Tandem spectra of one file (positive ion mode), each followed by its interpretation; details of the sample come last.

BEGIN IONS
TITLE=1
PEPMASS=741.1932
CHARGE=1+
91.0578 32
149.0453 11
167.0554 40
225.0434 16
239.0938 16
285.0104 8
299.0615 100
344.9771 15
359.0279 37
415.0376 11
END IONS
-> Reads as siloxane background ion. (p = 0.95). Observed at 12.6 min.

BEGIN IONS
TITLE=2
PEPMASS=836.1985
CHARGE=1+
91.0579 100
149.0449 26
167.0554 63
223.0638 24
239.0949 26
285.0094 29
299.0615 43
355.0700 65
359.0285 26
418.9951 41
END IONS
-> Reads as siloxane background ion. (p = 0.95). Observed at 12.7 min.

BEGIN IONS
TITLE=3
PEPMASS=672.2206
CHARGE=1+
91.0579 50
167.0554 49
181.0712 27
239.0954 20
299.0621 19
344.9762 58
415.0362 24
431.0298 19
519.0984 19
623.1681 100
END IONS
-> Formula: undetermined. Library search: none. Observed at 12.7 min.

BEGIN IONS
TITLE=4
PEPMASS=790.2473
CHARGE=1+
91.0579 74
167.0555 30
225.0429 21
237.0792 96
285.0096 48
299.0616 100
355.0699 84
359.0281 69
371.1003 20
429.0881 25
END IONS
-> Reads as siloxane background ion. (p = 0.95). Observed at 12.8 min.

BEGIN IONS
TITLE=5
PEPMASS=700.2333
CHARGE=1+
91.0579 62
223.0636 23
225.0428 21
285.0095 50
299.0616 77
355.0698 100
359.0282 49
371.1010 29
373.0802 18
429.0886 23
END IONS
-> Reads as siloxane background ion. (p = 0.95). Observed at 12.8 min.

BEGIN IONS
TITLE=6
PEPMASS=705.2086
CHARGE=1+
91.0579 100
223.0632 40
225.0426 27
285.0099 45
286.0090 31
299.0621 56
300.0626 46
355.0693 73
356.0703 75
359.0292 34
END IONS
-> Reads as siloxane background ion. (p = 0.95). Observed at 12.8 min.

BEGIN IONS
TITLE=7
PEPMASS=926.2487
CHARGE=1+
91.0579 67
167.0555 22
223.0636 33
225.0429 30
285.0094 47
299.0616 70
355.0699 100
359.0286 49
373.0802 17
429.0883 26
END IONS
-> Reads as siloxane background ion. (p = 0.95). Observed at 12.8 min.

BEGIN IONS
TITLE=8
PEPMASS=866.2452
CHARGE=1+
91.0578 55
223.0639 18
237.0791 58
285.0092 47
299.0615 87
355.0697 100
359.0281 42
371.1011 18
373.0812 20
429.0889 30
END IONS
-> Reads as siloxane background ion. (p = 0.95). Observed at 13.0 min.

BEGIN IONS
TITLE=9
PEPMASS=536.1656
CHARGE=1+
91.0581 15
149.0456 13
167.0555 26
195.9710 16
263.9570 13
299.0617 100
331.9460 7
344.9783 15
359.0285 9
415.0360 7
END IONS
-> Reads as siloxane background ion. (p = 0.95). Observed at 13.1 min.

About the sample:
Acquired on: Q Exactive
Study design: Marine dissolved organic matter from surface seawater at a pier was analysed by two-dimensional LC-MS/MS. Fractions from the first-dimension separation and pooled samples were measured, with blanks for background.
Run type: pooled QC
Method: acidic mobile phase
Title: 2D-DOM I
